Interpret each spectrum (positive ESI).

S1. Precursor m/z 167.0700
strong (>30%): 111.044 [C6H7O2+ (loss of C3H4O)] 84.960
medium (5-30%): 167.070 [C9H11O3+ (precursor)] 102.970 139.075 [C8H11O2+ (loss of CO)] 120.981 143.997 93.033 [C6H5O+ (loss of C3H6O2)]
Identity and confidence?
[M+H]+ of C9H10O3; a weak lead is 3-Ethoxy-4-hydroxybenzaldehyde, CCOc1cc(C=O)ccc1O or something close to it. Likely class: Organooxygen compounds. Confidence 0.67. It comes off at 2.5 min.
Possible structures for C9H10O3 [M+H]+ (probability): 0.44 3-Ethoxy-4-hydroxybenzaldehyde, CCOc1cc(C=O)ccc1O; 0.09 3-phenyllactic acid, O=C(O)C(O)Cc1ccccc1; 0.47 something else

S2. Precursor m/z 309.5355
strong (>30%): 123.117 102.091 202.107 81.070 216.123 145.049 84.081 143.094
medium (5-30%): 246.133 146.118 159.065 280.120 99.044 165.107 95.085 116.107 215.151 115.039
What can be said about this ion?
Small ions: 95.085 C7H11+, 84.081 C5H10N+, 81.070 C6H9+. Often a marker: 84.081 (lysine or pipecolate immonium); isomers are possible. It comes off at 2.3 min.

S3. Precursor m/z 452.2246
strong (>30%): 298.200 [C16H28NO4+] 84.081 [C5H10N+] 166.159 [C11H20N+]
medium (5-30%): 123.117 [C9H15+] 452.225 [C21H35NNaO8+ (precursor)] 110.096 [C7H12N+]
weak (<5%): 81.070 115.039
What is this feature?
Tentatively COC(=O)CCC(=O)OCCN1C(C)(C)CC(OC(=O)CCC(=O)OC)CC1(C)C (C21H35NO8, [M+Na]+). Confidence 0.52. It comes off at 2.4 min.
Possible structures for C21H35NO8 [M+Na]+ (probability): 0.52 COC(=O)CCC(=O)OCCN1C(C)(C)CC(OC(=O)CCC(=O)OC)CC1(C)C; 0.48 something else

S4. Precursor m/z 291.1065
strong (>30%): 159.065 [C7H11O4+] 99.044 [C5H7O2+]
medium (5-30%): 165.102 79.977 174.902
Best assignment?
Ion formula probably C12H19O8+. Confidence 0.82. It comes off at 2.9 min.

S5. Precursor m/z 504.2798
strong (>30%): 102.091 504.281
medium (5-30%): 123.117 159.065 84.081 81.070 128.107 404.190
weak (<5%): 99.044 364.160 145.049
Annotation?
Candidate ion formulas, none certain: C24H42NO10+ (score 0.81, explains 97%). Under C24H42NO10+: peaks explained: 404.190 C18H30NO9+, 364.160 C15H26NO9+, 159.065 C7H11O4+, 123.117 C9H15+, 99.044 C5H7O2+, 81.070 C6H9+. It comes off at 2.4 min.

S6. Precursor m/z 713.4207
strong (>30%): 216.123 [C10H18NO4+] 713.421 [C36H61N2O12+ (precursor)] 298.200 [C16H28NO4+] 123.117 [C9H15+] 84.081 [C5H10N+]
medium (5-30%): 159.065 [C7H11O4+] 499.300 [C25H43N2O8+] 115.039 [C5H7O3+] 81.070 [C6H9+] 285.180 [C14H25N2O4+] 102.091 [C5H12NO+] 166.159 [C11H20N+] 202.107 [C9H16NO4+] 242.138 [C12H20NO4+] 99.044 [C5H7O2+]
What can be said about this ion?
Ion formula probably C36H61N2O12+. Confidence 0.67. It comes off at 2.5 min.

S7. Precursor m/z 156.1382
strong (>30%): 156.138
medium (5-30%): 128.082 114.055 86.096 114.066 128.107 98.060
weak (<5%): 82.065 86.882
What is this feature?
Likely formula C9H17NO ([M+H]+, ion C9H18NO+). It comes off at 2.7 min.

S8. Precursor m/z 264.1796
strong (>30%): 113.060 [C6H9O2+]
medium (5-30%): 102.091 123.117 [C9H15+] 202.107 [C9H16NO4+ (loss of C3H10O)] 81.070 [C6H9+] 145.049 [C6H9O4+] 193.138 84.081
weak (<5%): 143.094
Annotation?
Ion formula probably C12H26NO5+. Confidence 0.57. It comes off at 2.9 min.

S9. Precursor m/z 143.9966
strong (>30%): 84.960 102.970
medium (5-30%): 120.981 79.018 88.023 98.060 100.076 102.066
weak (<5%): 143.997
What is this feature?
Probably not a sample metabolite as such: calcium adduct ion, CaC3H6NO3+. Confidence 0.58. It comes off at 2.5 min.

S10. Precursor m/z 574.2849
strong (>30%): 159.065 [C7H11O4+] 216.123 [C10H18NO4+] 360.165 [C16H26NO8+] 574.285 [C27H44NO12+ (precursor)] 123.117 [C9H15+]
medium (5-30%): 99.044 [C5H7O2+] 81.070 [C6H9+] 84.081 [C5H10N+] 115.039 [C5H7O3+] 102.091 [C5H12NO+]
weak (<5%): 386.180 145.049 242.138 176.091 320.133
Which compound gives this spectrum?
Ion formula probably C27H44NO12+. Confidence 0.78. It comes off at 2.9 min.

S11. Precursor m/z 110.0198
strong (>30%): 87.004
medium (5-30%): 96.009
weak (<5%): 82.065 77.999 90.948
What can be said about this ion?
Probably not a sample metabolite as such: magnesium adduct ion, MgC2H4N3O+. Confidence 0.92. It comes off at 2.7 min.

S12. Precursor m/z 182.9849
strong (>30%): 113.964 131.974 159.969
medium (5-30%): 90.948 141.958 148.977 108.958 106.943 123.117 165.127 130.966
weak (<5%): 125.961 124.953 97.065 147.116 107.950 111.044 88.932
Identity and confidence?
Reads as inorganic or metal-containing ion. Confidence 0.80. It comes off at 2.5 min.

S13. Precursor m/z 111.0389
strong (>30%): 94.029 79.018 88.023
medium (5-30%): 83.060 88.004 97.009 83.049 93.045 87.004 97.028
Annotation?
No confident match or formula. It comes off at 2.4 min.

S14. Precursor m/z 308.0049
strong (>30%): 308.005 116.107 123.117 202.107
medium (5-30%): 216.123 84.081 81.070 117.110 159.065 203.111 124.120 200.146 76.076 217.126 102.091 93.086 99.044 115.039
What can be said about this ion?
Small ions: 84.081 C5H10N+, 81.070 C6H9+, 76.076 C3H10NO+. Often a marker: 84.081 (lysine or pipecolate immonium); isomers are possible. It comes off at 2.3 min.

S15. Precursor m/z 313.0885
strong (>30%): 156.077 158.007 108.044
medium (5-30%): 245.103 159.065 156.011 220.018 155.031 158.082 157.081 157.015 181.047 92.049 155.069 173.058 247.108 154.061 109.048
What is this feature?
Small ions: 92.049 C6H6N+. It comes off at 2.8 min.

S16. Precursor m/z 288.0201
strong (>30%): 157.015 156.011 [C6H6NO2S+ from *S(=O)(=O)c1ccc(N)cc1] 109.048 108.044 [C6H6NO+] 288.020 [C10H11ClN3O3S+ (precursor)]
medium (5-30%): 159.010 [C6H7O3S+] 158.007 93.053 92.049 [C6H6N+ from *c1ccc(N)cc1] 132.013
weak (<5%): 110.060 111.063
What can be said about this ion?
[M+H]+ of C10H10ClN3O3S, probably Cc1onc(NS(=O)(=O)c2ccc(N)cc2)c1Cl. Confidence 0.73. It comes off at 2.2 min.
Possible structures for C10H10ClN3O3S [M+H]+ (probability): 0.73 Cc1onc(NS(=O)(=O)c2ccc(N)cc2)c1Cl; 0.27 something else

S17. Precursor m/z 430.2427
strong (>30%): 216.123 [C10H18NO4+] 159.065 [C7H11O4+ from *CCOC(=O)CCC(=O)OC]
medium (5-30%): 123.116 [C9H15+] 430.242 [C21H36NO8+ (precursor)] 115.039 [C5H7O3+ from *C(=O)CCC(=O)OC] 81.070 [C6H9+] 102.091 [C5H12NO+] 84.081 [C5H10N+ tetrahydropyridinium (piperidine type)] 99.044 [C5H7O2+]
weak (<5%): 242.138 [C12H20NO4+] 176.091 [C7H14NO4+]
What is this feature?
[M+H]+ of C21H35NO8, probably COC(=O)CCC(=O)OCCN1C(C)(C)CC(OC(=O)CCC(=O)OC)CC1(C)C. Likely class: Carboxylic acids and derivatives. Confidence 0.78. It comes off at 2.4 min.
Possible structures for C21H35NO8 [M+H]+ (probability): 0.78 COC(=O)CCC(=O)OCCN1C(C)(C)CC(OC(=O)CCC(=O)OC)CC1(C)C; 0.22 something else

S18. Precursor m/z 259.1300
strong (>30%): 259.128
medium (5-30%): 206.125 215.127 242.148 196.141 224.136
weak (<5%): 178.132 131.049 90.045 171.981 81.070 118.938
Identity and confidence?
Ion formula probably C11H19N2O5+. May be an in-source fragment. It comes off at 2.8 min.

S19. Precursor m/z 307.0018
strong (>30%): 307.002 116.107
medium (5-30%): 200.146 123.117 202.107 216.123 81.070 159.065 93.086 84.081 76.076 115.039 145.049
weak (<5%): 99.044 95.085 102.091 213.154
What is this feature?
The ion is C10H9ClN4NaO2S+. Another ion of the same compound would help confirm this. Some main peaks are unassigned, so the spectrum may be mixed. It comes off at 2.3 min.

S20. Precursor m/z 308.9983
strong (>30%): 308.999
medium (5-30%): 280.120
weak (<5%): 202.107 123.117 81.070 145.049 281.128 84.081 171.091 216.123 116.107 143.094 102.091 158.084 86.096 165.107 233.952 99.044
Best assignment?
Small ions: 86.096 C5H12N+, 84.081 C5H10N+, 81.070 C6H9+. Often a marker: 84.081 (lysine or pipecolate immonium); isomers are possible. It comes off at 2.2 min.

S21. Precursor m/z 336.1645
strong (>30%): 102.091 202.107 [C9H16NO4+] 123.117 [C9H15+] 81.070 [C6H9+] 84.081 145.049 [C6H9O4+]
medium (5-30%): 258.171 [C13H24NO4+ (loss of CH2O4)] 171.125 140.143 312.714 77.954 145.862 284.187
What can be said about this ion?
Ion formula probably C14H26NO8+. This scan alone may not settle the call. Confidence 0.77. It comes off at 2.8 min.

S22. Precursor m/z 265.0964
strong (>30%): 265.096 [C16H13N2O2+ (precursor)]
medium (5-30%): 206.084 [C14H10N2+•] 247.086 [C16H11N2O+ (loss of H2O)]
weak (<5%): 207.091 [C14H11N2+ (loss of C2H2O2)] 219.091 [C15H11N2+ (loss of CH2O2)] 235.087 [C15H11N2O+ (loss of CH2O)] 220.129 185.070
Best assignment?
[M+H]+ of C16H12N2O2, probably Perlolyrine, OCc1ccc(-c2nccc3c2[nH]c2ccccc23)o1. Confidence 0.73. It comes off at 2.5 min.
Possible structures for C16H12N2O2 [M+H]+ (probability): 0.73 Perlolyrine, OCc1ccc(-c2nccc3c2[nH]c2ccccc23)o1; 0.27 something else

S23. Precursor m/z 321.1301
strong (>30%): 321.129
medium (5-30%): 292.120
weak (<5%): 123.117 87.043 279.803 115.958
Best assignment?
The ion is C15H22NaO6+. Another ion of the same compound would help confirm this. It comes off at 2.5 min.

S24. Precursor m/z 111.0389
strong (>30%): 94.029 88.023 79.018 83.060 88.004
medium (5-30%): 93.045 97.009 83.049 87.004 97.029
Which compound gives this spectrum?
Not annotated. It comes off at 2.8 min.

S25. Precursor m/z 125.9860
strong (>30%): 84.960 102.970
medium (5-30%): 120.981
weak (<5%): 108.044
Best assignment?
Probably not a sample metabolite as such: calcium adduct ion, CaC3H4NO2+. Confidence 0.65. It comes off at 2.5 min.

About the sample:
Source: Homo sapiens
Instrument: Q Exactive
Material: tooth powder
Clinical group: no disease reported
Method: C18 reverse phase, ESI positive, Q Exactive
Extract: methanol-water (1:1)
Study: phase2 1000 teeth
MassIVE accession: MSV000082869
